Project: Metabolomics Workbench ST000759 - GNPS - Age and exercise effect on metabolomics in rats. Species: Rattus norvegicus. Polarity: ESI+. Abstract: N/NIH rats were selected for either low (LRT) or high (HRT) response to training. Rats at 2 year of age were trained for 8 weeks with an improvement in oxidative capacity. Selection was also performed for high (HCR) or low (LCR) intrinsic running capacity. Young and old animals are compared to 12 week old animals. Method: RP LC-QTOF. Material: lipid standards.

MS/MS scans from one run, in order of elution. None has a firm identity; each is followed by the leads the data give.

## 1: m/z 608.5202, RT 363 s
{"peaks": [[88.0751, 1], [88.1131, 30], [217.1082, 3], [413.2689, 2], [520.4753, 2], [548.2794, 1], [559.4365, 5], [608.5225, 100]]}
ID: Tentative composition C37H70NO5+.
Peak formulas, by exact mass: 88.0751 C4H10NO+; 88.1131 C5H14N+; 217.1082 C10H17O5+; 520.4753 C33H62NO3+ (C4H8O2 lost); 608.5225 C37H70NO5+ precursor

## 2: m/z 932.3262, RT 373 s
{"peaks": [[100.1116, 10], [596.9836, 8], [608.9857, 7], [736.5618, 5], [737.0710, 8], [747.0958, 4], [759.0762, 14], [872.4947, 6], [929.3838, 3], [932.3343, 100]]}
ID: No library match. Formula: undetermined. By mass alone: 100.1116 C6H14N+.

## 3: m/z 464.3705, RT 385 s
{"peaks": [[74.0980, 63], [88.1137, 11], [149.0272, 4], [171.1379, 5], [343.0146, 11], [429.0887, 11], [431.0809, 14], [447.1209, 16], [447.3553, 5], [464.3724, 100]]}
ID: Tentative composition C28H50NO4+. A better scan would help confirm this.
